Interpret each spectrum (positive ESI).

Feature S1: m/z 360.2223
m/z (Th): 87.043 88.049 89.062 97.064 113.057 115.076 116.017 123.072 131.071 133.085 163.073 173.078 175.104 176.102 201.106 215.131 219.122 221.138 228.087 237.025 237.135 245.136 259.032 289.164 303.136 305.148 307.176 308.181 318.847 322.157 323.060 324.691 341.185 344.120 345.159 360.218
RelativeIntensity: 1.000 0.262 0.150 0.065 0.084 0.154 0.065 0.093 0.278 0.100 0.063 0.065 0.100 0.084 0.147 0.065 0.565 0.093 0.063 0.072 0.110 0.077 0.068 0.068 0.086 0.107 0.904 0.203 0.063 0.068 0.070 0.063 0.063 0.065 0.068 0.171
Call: Small ions: 131.071 C6H11O3+, 115.076 C6H11O2+, 87.043 C4H7O2+. Formula: undetermined. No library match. Observed at 2.2 min.

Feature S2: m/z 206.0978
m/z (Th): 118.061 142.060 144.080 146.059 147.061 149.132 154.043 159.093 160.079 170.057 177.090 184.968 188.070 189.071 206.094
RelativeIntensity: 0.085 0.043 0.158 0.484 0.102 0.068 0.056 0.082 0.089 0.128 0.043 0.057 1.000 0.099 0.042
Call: Small ions: 144.080 C10H10N+. Formula: undetermined. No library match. Observed at 1.4 min.

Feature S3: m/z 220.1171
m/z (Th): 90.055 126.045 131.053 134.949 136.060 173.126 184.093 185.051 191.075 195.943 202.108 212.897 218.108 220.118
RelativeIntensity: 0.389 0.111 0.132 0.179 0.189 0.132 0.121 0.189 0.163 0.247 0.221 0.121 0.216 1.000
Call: [M+H]+ of C9H17NO5; a weak lead is pantothenic acid, CC(C)(CO)C(O)C(=O)NCCC(=O)O or something close to it. Observed at 0.8 min.

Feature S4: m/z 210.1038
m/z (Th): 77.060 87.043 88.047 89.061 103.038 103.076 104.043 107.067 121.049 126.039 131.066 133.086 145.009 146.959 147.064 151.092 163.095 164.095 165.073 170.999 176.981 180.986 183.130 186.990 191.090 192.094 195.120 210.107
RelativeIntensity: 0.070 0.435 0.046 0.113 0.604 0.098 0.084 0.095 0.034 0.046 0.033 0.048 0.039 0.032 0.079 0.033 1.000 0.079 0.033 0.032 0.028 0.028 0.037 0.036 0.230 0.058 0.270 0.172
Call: Formula: undetermined. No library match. Observed at 0.9 min.

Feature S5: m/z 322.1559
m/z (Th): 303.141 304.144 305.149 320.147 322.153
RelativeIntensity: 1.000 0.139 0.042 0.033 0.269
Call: Tentative composition C19H20N3O2+. This scan alone may not settle the call. Observed at 2.0 min.

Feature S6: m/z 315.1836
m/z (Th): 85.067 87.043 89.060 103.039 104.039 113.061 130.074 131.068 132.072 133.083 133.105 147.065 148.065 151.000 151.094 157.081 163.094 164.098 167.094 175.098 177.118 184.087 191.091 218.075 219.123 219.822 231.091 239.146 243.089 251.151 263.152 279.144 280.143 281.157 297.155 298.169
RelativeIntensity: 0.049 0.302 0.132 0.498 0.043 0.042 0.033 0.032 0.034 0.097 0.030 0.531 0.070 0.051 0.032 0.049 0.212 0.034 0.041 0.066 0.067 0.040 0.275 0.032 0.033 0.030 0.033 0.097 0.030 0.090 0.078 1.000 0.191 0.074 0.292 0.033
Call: Small ions: 103.039 C4H7O3+, 89.060 C4H9O2+, 87.043 C4H7O2+. Formula: undetermined. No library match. Observed at 2.1 min.

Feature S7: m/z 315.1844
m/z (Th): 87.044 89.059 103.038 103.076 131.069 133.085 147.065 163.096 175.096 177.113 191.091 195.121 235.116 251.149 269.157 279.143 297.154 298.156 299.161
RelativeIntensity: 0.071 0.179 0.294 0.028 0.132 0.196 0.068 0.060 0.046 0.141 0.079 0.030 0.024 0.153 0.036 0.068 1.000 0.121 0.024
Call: Reads as magnesium adduct ion (MgC15H31O3S+). Observed at 2.1 min.

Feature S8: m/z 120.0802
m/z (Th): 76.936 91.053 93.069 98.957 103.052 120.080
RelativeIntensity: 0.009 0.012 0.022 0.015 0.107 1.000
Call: Composition C8H10N+; not identified further. This scan alone may not settle the call. Observed at 0.6 min.

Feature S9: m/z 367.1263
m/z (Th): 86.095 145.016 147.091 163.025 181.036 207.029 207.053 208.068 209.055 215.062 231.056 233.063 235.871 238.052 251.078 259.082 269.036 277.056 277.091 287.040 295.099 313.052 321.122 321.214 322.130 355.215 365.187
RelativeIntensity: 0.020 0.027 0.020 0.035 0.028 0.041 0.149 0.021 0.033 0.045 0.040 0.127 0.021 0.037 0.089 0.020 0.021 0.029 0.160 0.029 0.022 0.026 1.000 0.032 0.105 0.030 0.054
label: - - - - - [C10H7O5+ (loss of C10H12N2)] [C10H9NO4+•] - - - - - - - - - - - - - - - [C19H17N2O3+ (loss of CH2O2)] - [C19H18N2O3+•] - -
Call: Likely formula C20H18N2O5 ([M+H]+, ion C20H19N2O5+). This scan alone may not settle the call. Observed at 2.1 min.

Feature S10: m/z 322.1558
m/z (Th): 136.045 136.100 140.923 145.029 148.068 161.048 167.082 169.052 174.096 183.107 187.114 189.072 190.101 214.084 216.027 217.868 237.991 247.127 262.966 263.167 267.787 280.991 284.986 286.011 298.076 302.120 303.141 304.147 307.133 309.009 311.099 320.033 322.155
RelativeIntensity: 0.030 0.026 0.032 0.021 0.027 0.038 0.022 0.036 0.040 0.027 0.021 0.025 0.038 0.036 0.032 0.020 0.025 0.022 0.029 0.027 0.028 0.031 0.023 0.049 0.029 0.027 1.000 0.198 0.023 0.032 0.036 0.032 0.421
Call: Tentative composition C19H20N3O2+. This scan alone may not settle the call. Observed at 1.9 min.

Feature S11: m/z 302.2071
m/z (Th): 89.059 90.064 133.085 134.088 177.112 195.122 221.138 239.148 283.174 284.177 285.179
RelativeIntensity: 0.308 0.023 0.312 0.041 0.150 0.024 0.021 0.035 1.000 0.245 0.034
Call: Reads as magnesium adduct ion (MgC16H31O2Na+). Observed at 2.1 min.

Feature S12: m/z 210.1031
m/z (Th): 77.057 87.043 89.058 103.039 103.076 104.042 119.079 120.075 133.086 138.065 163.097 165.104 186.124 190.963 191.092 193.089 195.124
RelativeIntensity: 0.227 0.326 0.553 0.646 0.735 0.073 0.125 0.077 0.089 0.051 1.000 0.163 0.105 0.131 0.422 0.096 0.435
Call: Formula: undetermined. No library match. Observed at 0.8 min.

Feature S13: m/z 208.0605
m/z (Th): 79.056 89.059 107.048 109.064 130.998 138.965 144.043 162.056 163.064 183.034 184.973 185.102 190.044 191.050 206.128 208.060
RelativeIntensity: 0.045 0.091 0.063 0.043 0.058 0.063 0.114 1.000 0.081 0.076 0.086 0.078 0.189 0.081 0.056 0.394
label: - - [C7H7O+ (loss of C3H3NO3)] [C7H9O+ (loss of C3HNO3)] - - [C9H6NO+ (loss of CH2O2 + H2O)] [C9H8NO2+ (loss of CH2O2)] - - - - - - - [C10H10NO4+ (precursor)]
Call: Likely formula C10H9NO4 ([M+H]+, ion C10H10NO4+). This scan alone may not settle the call. Observed at 2.0 min.

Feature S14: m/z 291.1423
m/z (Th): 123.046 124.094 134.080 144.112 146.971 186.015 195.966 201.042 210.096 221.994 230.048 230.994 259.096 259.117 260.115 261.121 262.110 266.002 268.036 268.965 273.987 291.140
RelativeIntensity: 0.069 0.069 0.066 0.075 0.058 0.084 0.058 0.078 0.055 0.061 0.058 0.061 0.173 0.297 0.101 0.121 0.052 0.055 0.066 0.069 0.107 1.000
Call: Losses from the precursor: CH4O to 259.117. Small ions: 134.080 C5H12NO3+. Formula: undetermined. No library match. Observed at 2.0 min.

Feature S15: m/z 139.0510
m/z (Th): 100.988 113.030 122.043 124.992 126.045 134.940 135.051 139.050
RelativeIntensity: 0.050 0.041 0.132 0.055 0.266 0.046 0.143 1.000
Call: Tentative composition C6H7N2O2+. This scan alone may not settle the call. Observed at 1.7 min.

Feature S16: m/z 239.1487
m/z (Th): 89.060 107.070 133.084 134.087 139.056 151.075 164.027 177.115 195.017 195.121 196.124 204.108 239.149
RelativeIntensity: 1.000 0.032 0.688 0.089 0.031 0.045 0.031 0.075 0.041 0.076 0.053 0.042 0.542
label: [C4H9O2+ (loss of C6H14O4)] - - - - [C9H11O2+ (loss of CH12O4)] - - - - - - [C10H23O6+ (precursor)]
Call: [M+H]+ of C10H22O6, probably pentaethylene glycol, OCCOCCOCCOCCOCCO. Likely class: Organooxygen compounds. This scan alone may not settle the call. Observed at 1.7 min.
Candidates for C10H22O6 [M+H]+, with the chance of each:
- pentaethylene glycol, OCCOCCOCCOCCOCCO 0.86
- something else 0.14

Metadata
Source: Homo sapiens
Acquired on: maXis
Study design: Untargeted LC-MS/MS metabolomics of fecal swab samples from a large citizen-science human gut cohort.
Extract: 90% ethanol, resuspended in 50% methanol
Material: feces
Data set: AmericanGut3K dataset
Keywords: Fecal
